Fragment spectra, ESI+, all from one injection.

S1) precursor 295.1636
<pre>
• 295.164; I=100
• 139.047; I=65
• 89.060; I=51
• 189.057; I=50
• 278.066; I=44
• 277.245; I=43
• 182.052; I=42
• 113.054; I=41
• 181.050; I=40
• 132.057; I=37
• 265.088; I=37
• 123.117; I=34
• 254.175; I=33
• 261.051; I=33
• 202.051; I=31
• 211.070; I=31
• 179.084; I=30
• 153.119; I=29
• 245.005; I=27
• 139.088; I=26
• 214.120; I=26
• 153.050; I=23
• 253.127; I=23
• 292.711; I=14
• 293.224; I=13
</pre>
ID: By mass alone: 123.117 C9H15+, 89.060 C4H9O2+. Often a marker: 89.060 (polyethylene glycol unit); isomers are possible. RT = 179 s

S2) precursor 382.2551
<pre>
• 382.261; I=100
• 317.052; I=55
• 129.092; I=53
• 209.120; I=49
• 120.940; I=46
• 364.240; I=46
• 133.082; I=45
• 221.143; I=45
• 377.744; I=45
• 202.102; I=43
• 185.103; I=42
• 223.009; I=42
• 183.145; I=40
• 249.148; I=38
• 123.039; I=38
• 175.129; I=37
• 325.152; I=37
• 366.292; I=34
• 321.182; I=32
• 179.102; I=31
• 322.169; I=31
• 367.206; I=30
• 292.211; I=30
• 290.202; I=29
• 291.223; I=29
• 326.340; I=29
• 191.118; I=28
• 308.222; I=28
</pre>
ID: By mass alone: 129.092 C7H13O2+. RT = 220 s

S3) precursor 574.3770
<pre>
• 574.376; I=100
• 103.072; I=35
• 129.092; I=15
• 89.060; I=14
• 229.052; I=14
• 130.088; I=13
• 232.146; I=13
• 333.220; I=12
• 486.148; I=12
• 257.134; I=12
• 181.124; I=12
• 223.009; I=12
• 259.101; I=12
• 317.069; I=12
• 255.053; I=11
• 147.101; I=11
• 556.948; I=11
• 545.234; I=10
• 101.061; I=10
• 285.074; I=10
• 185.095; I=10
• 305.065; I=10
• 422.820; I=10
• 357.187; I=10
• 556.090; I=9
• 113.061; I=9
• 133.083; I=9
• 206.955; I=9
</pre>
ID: By mass alone: 129.092 C7H13O2+, 113.061 C6H9O2+, 101.061 C5H9O2+, 89.060 C4H9O2+. Often a marker: 89.060 (polyethylene glycol unit); isomers are possible. RT = 233 s

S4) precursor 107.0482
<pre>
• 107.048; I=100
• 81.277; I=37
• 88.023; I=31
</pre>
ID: Tentative composition C7H7O+. May be an in-source fragment. RT = 270 s

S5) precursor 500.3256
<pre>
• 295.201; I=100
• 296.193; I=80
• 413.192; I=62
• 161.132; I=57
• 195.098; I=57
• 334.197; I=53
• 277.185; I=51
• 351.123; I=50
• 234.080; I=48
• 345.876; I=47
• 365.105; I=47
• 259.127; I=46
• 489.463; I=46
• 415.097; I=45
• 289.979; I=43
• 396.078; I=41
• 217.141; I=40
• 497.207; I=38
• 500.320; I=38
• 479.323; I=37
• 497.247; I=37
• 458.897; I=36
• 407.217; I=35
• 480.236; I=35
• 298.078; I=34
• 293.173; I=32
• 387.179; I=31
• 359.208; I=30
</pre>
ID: By mass alone: 161.132 C12H17+. RT = 319 s

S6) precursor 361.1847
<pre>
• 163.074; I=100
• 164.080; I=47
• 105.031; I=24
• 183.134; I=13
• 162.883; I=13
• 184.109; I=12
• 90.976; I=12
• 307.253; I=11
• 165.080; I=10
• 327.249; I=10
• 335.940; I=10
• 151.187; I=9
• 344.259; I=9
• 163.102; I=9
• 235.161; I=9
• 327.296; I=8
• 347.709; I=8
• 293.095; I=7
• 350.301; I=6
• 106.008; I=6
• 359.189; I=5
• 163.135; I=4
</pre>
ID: Tentative composition C20H26NO5+. The selected precursor is its M+1 isotope peak. RT = 371 s

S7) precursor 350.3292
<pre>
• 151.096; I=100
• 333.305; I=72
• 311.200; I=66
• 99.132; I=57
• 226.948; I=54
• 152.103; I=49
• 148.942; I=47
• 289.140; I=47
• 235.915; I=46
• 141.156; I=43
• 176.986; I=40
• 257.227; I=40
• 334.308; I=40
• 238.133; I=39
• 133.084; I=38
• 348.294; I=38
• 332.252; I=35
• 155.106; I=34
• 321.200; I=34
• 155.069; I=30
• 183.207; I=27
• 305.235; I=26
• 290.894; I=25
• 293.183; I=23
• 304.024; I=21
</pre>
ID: Tentative composition C19H44NO4+. A better scan would help confirm this. Some main peaks are unassigned, so the spectrum may be mixed. RT = 425 s

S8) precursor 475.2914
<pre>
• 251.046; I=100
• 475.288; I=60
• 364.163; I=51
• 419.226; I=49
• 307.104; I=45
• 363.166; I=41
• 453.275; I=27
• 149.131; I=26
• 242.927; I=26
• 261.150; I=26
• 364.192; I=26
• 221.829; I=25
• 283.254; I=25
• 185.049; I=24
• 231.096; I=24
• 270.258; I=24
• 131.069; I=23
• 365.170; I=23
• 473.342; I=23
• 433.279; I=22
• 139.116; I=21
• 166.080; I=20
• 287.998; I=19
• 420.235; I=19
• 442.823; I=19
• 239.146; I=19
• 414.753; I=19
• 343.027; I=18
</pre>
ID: Losses from the precursor: C2H2O to 433.279, C4H8 to 419.226. RT = 463 s

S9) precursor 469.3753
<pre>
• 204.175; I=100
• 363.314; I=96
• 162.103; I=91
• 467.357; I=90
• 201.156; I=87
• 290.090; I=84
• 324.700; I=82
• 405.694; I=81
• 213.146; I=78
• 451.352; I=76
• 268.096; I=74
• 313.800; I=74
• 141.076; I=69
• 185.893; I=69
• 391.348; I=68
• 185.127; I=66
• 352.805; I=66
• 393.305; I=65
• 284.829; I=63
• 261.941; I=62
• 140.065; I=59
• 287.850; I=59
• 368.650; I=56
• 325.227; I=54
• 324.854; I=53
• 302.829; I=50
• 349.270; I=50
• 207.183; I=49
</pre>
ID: By mass alone: 141.076 C5H9N4O+. RT = 498 s

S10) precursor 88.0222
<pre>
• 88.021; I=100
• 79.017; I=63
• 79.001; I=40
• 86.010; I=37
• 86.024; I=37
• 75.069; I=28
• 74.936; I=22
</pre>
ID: Ion formula C3H6NS+; adduct and structure open. A better scan would help confirm this. Some main peaks are unassigned, so the spectrum may be mixed. RT = 599 s

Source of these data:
Species: Homo sapiens
Instrument: maXis
Study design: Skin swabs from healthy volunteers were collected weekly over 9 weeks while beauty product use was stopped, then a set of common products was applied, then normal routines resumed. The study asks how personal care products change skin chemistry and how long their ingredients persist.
Method: C18 positive ESI, maXis Q-TOF
Time: week 9
Material: skin swab, Arm
Treatment: personal products resumed
Clinical group: healthy
Title: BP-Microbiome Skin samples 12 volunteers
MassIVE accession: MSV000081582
